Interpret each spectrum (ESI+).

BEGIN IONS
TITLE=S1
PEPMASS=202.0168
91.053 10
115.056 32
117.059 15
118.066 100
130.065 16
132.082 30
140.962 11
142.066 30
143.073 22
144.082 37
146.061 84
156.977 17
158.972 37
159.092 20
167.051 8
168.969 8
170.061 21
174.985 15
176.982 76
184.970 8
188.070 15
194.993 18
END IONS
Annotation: No confident match or formula. RT = 2.1 min

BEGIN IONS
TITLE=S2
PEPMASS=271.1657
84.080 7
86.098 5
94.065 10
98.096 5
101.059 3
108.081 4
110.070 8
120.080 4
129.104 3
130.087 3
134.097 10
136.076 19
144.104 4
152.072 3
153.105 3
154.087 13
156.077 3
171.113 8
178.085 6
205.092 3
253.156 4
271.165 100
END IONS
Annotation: Ion C13H23N2O4+, likely [M+H]+ of C13H22N2O4; structure open. A better scan would help confirm this. RT = 3.0 min.
Peak assignments: 84.080 = C5H10N+; 94.065 = C6H8N+; 98.096 = C6H12N+; 101.059 = C5H9O2+; 108.081 = C7H10N+; 120.080 = C8H10N+; 129.104 = C6H13N2O+; 130.087 = C6H12NO2+; 134.097 = C9H12N+; 136.076 = C8H10NO+; 152.072 = C8H10NO2+; 154.087 = C8H12NO2+; 171.113 = C8H15N2O2+; 253.156 = C13H21N2O3+; 271.165 = C13H23N2O4+ precursor

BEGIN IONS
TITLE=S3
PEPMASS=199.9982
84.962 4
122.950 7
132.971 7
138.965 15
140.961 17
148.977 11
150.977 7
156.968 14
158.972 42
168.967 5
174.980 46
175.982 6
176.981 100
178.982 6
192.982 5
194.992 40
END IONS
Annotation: Likely inorganic or metal-containing ion. RT = 0.0 min

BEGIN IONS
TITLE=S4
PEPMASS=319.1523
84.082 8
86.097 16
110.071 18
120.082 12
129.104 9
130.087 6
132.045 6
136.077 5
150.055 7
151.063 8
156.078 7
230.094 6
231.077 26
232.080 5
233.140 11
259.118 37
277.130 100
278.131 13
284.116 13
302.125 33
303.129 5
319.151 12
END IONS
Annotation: Best ion formula, uncertain: C14H19N6O3+. A better scan would help confirm this. RT = 2.9 min.
Peak assignments: 84.082 = C5H10N+; 86.097 = C5H12N+; 110.071 = C5H8N3+; 120.082 = C8H10N+; 129.104 = C6H13N2O+; 130.087 = C6H12NO2+; 132.045 = C8H6NO+; 136.077 = C8H10NO+; 150.055 = C8H8NO2+; 156.078 = C6H10N3O2+; 230.094 = C12H12N3O2+; 231.077 = C12H11N2O3+; 233.140 = C12H17N4O+; 259.118 = C13H15N4O2+; 277.130 = C13H17N4O3+; 284.116 = C14H14N5O2+; 302.125 = C14H16N5O3+; 319.151 = C14H19N6O3+ precursor

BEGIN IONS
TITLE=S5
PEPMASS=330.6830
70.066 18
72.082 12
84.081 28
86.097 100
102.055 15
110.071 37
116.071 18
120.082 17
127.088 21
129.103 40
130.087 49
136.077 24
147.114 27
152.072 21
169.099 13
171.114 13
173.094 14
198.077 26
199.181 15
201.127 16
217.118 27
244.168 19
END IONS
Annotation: Fragments with one fitting formula: 127.088 C6H11N2O+, 120.082 C8H10N+, 116.071 C5H10NO2+, 102.055 C4H8NO2+, 86.097 C5H12N+, 84.081 C5H10N+, 72.082 C4H10N+, 70.066 C4H8N+. Possible markers: 120.082 (phenylalanine immonium), 86.097 (leucine or isoleucine immonium), 84.081 (lysine or pipecolate immonium). RT = 2.7 min

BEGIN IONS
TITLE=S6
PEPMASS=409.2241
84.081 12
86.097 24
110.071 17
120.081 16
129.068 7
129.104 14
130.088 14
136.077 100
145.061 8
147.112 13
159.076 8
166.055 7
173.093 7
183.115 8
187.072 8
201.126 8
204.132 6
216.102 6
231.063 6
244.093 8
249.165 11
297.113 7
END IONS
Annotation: Fragments with one fitting formula: 147.112 C6H15N2O2+, 129.104 C6H13N2O+, 120.081 C8H10N+, 86.097 C5H12N+, 84.081 C5H10N+. Possible markers: 120.081 (phenylalanine immonium), 86.097 (leucine or isoleucine immonium). RT = 2.7 min

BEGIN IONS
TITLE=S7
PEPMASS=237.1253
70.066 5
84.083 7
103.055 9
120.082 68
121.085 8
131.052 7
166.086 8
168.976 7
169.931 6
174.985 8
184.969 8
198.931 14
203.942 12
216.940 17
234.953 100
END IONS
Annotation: Fragments with one fitting formula: 103.055 C8H7+, 70.066 C4H8N+. RT = 2.2 min

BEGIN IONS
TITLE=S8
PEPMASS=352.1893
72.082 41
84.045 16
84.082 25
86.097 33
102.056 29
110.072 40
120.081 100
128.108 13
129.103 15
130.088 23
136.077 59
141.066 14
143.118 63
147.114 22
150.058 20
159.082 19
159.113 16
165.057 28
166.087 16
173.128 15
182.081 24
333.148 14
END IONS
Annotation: Best ion formula, uncertain: C17H26N3O5+. RT = 2.8 min.
Structure candidates for C17H25N3O5 [M+H]+, most likely first: Gly-Leu-Tyr, CC(C)CC(NC(=O)CN)C(=O)NC(Cc1ccc(O)cc1)C(=O)O (0.15); Val-Ala-Tyr, CC(NC(=O)C(N)C(C)C)C(=O)NC(Cc1ccc(O)cc1)C(=O)O (0.04); not listed (0.81)
Peak assignments: 72.082 = C4H10N+; 84.045 = C4H6NO+; 84.082 = C5H10N+; 86.097 = C5H12N+; 102.056 = C4H8NO2+; 110.072 = C5H8N3+; 120.081 = C8H10N+; 128.108 = C7H14NO+; 129.103 = C6H13N2O+; 130.088 = C6H12NO2+; 136.077 = C8H10NO+; 141.066 = C6H9N2O2+; 143.118 = C7H15N2O+; 147.114 = C6H15N2O2+; 159.082 = C11H11O+; 159.113 = C7H15N2O2+; 165.057 = C9H9O3+; 166.087 = C9H12NO2+; 173.128 = C8H17N2O2+; 182.081 = C9H12NO3+

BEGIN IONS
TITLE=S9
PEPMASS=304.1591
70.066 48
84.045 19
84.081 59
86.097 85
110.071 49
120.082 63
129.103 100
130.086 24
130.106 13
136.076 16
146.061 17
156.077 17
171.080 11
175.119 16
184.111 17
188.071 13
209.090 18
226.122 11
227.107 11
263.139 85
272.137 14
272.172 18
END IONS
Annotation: Precursor loses C5H7NO3 to 175.119. Fragments with one fitting formula: 86.097 C5H12N+, 84.081 C5H10N+, 84.045 C4H6NO+, 70.066 C4H8N+. Possible markers: 86.097 (leucine or isoleucine immonium), 84.081 (lysine or pipecolate immonium), 84.045 (glutamate or glutamine fragment). RT = 2.9 min

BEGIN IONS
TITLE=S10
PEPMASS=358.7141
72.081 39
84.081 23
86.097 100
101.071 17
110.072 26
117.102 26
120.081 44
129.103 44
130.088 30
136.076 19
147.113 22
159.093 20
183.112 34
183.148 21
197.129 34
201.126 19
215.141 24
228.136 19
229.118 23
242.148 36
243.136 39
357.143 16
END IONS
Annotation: Fragments with one fitting formula: 120.081 C8H10N+, 117.102 C5H13N2O+, 101.071 C4H9N2O+, 86.097 C5H12N+, 84.081 C5H10N+, 72.081 C4H10N+. Possible markers: 120.081 (phenylalanine immonium), 86.097 (leucine or isoleucine immonium), 84.081 (lysine or pipecolate immonium). RT = 3.1 min

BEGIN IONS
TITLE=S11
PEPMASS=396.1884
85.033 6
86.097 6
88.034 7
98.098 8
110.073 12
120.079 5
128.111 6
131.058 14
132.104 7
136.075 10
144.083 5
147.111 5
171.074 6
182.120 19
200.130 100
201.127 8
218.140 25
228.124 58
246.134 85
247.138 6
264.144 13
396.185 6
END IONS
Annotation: Ion C16H30NO10+, likely [M+H]+ of C16H29NO10; structure open. RT = 0.8 min.
Peak assignments: 86.097 = C5H12N+; 136.075 = C8H10NO+; 144.083 = C10H10N+; 182.120 = C10H16NO2+; 200.130 = C10H18NO3+; 201.127 = C14H17O+; 218.140 = C10H20NO4+; 228.124 = C11H18NO4+; 246.134 = C11H20NO5+; 264.144 = C11H22NO6+; 396.185 = C16H30NO10+ precursor

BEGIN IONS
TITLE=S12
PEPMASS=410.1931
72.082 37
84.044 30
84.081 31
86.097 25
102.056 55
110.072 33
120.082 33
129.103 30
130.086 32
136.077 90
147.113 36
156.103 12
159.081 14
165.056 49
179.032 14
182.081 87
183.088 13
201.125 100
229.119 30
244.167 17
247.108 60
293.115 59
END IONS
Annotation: Tentatively Glu-Val-Tyr, CC(C)C(NC(=O)C(N)CCC(=O)O)C(=O)NC(Cc1ccc(O)cc1)C(=O)O or a related isomer (C19H27N3O7, [M+H]+). RT = 2.8 min.
Structure candidates for C19H27N3O7 [M+H]+, most likely first: Glu-Val-Tyr, CC(C)C(NC(=O)C(N)CCC(=O)O)C(=O)NC(Cc1ccc(O)cc1)C(=O)O (0.08); Val-Glu-Tyr, CC(C)C(N)C(=O)NC(CCC(=O)O)C(=O)NC(Cc1ccc(O)cc1)C(=O)O (0.05); not listed (0.87)
Peak assignments: 72.082 = C4H10N+; 84.044 = C4H6NO+; 84.081 = C5H10N+; 86.097 = C5H12N+; 102.056 = C4H8NO2+; 110.072 = C5H8N3+; 120.082 = C8H10N+; 129.103 = C6H13N2O+; 130.086 = C6H12NO2+; 136.077 = C8H10NO+; 147.113 = C6H15N2O2+; 156.103 = C8H14NO2+; 159.081 = C11H11O+; 165.056 = C9H9O3+; 179.032 = C4H7N2O6+; 182.081 = C9H12NO3+; 183.088 = C6H15O6+; 201.125 = C9H17N2O3+; 229.119 = C10H17N2O4+; 244.167 = C11H22N3O3+; 247.108 = C13H15N2O3+; 293.115 = C14H17N2O5+

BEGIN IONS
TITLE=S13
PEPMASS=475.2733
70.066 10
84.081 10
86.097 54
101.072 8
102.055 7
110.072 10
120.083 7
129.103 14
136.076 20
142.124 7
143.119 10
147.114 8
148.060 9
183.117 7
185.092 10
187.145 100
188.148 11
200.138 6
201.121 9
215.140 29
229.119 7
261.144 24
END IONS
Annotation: Ion C21H39N4O8+, likely [M+H]+ of C21H38N4O8; structure open. RT = 3.1 min.
Peak assignments: 70.066 = C4H8N+; 84.081 = C5H10N+; 86.097 = C5H12N+; 101.072 = C4H9N2O+; 102.055 = C4H8NO2+; 110.072 = C5H8N3+; 129.103 = C6H13N2O+; 136.076 = C8H10NO+; 142.124 = C8H16NO+; 143.119 = C7H15N2O+; 147.114 = C6H15N2O2+; 148.060 = C5H10NO4+; 183.117 = C14H15+; 185.092 = C8H13N2O3+; 187.145 = C9H19N2O2+; 200.138 = C9H18N3O2+; 215.140 = C10H19N2O3+; 229.119 = C10H17N2O4+; 261.144 = C11H21N2O5+

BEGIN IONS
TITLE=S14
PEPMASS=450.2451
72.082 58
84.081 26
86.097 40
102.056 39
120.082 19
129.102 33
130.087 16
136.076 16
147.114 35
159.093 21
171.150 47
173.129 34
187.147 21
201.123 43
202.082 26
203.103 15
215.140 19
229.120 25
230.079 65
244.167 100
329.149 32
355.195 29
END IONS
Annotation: Fragments with one fitting formula: 120.082 C8H10N+, 102.056 C4H8NO2+, 86.097 C5H12N+, 84.081 C5H10N+, 72.082 C4H10N+. Possible markers: 120.082 (phenylalanine immonium), 84.081 (lysine or pipecolate immonium). RT = 2.8 min

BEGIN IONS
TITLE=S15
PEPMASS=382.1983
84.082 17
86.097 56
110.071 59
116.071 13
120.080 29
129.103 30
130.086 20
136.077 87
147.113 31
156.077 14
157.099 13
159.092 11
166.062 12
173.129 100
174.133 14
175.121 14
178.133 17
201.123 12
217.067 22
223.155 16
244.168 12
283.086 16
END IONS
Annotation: Tentatively Leu-Tyr-Ser, CC(C)CC(N)C(=O)NC(Cc1ccc(O)cc1)C(=O)NC(CO)C(=O)O or a related isomer (C18H27N3O6, [M+H]+). RT = 3.1 min.
Peak assignments: 84.082 = C5H10N+; 86.097 = C5H12N+; 110.071 = C5H8N3+; 116.071 = C5H10NO2+; 120.080 = C8H10N+; 129.103 = C6H13N2O+; 130.086 = C6H12NO2+; 136.077 = C8H10NO+; 147.113 = C6H15N2O2+; 156.077 = C6H10N3O2+; 157.099 = C7H13N2O2+; 159.092 = C10H11N2+; 166.062 = C7H8N3O2+; 173.129 = C8H17N2O2+; 178.133 = C10H16N3+; 201.123 = C9H17N2O3+; 223.155 = C10H23O5+

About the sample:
Source: Mus musculus
MS platform: maXis
Study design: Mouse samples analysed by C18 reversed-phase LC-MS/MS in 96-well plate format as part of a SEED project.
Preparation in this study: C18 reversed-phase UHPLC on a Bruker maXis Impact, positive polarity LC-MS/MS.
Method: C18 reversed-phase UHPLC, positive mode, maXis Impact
Data set: SEED - select analysis files
Keywords: SEED
Accession: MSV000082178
